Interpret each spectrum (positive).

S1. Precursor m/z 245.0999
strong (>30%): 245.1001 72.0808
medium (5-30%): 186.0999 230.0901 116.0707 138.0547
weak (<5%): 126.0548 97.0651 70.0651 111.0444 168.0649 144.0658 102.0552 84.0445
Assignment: Ion formula probably C9H18NaO6+. The call may need more than this one scan. tR 1.1 min.

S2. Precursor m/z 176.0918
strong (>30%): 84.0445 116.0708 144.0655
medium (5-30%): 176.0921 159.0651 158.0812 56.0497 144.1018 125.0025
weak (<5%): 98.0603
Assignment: [M+H]+ of C7H13NO4; best candidate, uncertain: dimethyl 2-aminopentanedioate, COC(=O)CCC(N)C(=O)OC. Likely class: Carboxylic acids and derivatives. tR 1.1 min.
Peaks: 56.0497: C3H6N+; 84.0445: C4H6NO+; 116.0708: C5H10NO2+; 144.0655: C6H10NO3+; 158.0812: C7H12NO3+; 159.0651: C7H11O4+; 176.0921: C7H14NO4+ (precursor)
Chance of each structure for C7H13NO4 [M+H]+: 0.70 dimethyl 2-aminopentanedioate, COC(=O)CCC(N)C(=O)OC; 0.30 none of these

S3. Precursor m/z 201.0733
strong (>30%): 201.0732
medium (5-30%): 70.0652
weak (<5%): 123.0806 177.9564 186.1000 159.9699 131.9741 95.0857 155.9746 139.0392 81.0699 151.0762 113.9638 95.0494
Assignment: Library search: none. Formula: undetermined. Low-mass fragments fit 70.0652 C4H8N+. tR 1.1 min.

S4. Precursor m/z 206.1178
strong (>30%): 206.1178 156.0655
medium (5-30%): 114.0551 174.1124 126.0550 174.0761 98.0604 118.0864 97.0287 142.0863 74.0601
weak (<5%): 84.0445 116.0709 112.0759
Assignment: Ion formula probably C12H16NO2+. tR 1.2 min.
Peaks: 74.0601: C3H8NO+; 84.0445: C4H6NO+; 97.0287: C5H5O2+; 98.0604: C5H8NO+; 112.0759: C6H10NO+; 114.0551: C5H8NO2+; 116.0709: C5H10NO2+; 118.0864: C5H12NO2+; 126.0550: C6H8NO2+; 142.0863: C7H12NO2+; 206.1178: C12H16NO2+ (precursor)

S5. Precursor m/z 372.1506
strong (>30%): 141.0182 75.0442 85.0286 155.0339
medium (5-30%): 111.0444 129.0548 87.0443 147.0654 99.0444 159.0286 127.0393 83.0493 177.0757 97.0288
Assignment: [M+NH4]+ of C13H22O11; a weak lead is COC1OC(C(=O)O)C(OC2OC(C)C(O)C(O)C2O)C(O)C1O or something close to it. Likely class: Organooxygen compounds. tR 1.3 min.
Peaks: 75.0442: C3H7O2+; 83.0493: C5H7O+; 85.0286: C4H5O2+; 87.0443: C4H7O2+; 97.0288: C5H5O2+; 99.0444: C5H7O2+; 111.0444: C6H7O2+; 127.0393: C6H7O3+; 129.0548: C6H9O3+; 141.0182: C6H5O4+; 147.0654: C6H11O4+; 155.0339: C7H7O4+; 159.0286: C6H7O5+; 177.0757: C7H13O5+

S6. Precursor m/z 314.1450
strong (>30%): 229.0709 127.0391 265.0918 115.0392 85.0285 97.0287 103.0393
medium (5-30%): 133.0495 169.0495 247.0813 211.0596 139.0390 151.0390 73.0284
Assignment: [M+NH4]+ of C11H20O9; a weak lead is COC(=O)C1(OC)CC(O)C(O)C(C(O)C(O)CO)O1 or something close to it. Likely class: Organooxygen compounds. tR 1.3 min.
Peaks: 73.0284: C3H5O2+; 85.0285: C4H5O2+; 97.0287: C5H5O2+; 103.0393: C4H7O3+; 115.0392: C5H7O3+; 127.0391: C6H7O3+; 133.0495: C5H9O4+; 139.0390: C7H7O3+; 151.0390: C8H7O3+; 169.0495: C8H9O4+; 211.0596: C10H11O5+; 229.0709: C10H13O6+; 247.0813: C10H15O7+; 265.0918: C10H17O8+
Chance of each structure for C11H20O9 [M+NH4]+: 0.20 COC(=O)C1(OC)CC(O)C(O)C(C(O)C(O)CO)O1; 0.80 none of these

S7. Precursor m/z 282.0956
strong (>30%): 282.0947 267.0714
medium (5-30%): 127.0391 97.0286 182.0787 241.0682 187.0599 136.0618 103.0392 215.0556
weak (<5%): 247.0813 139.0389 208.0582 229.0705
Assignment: C11H17NNaO6+; most likely C11H17NO6 as [M+Na]+. No structure assigned. Likely class: Carboxylic acids and derivatives. Another ion of the same compound would help confirm this. tR 1.4 min.
Peaks: 97.0286: C5H5O2+; 103.0392: C4H7O3+; 127.0391: C6H7O3+; 139.0389: C7H7O3+; 182.0787: C7H13NNaO3+; 187.0599: C8H11O5+; 208.0582: C8H11NNaO4+; 215.0556: C9H11O6+; 229.0705: C10H13O6+; 241.0682: C9H14NaO6+; 267.0714: C10H14NNaO6+•; 282.0947: C11H17NNaO6+ (precursor)

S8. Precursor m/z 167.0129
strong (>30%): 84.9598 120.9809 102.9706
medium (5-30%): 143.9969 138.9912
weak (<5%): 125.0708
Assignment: Likely inorganic or metal-containing ion. tR 1.5 min.

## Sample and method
Listed for the study as a whole: environmental samples, Synechococcus
Mass spectrometer: Q Exactive
Study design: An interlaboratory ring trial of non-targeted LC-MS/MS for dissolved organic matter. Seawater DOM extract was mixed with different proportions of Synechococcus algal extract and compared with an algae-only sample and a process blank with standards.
Material: marine DOM extract with 15 ug/mL algae extract added
Method: positive mode, Q Exactive, MS2 DDA
Dataset: DOM LCMS Interlab Ring Trial - Lab 2
MassIVE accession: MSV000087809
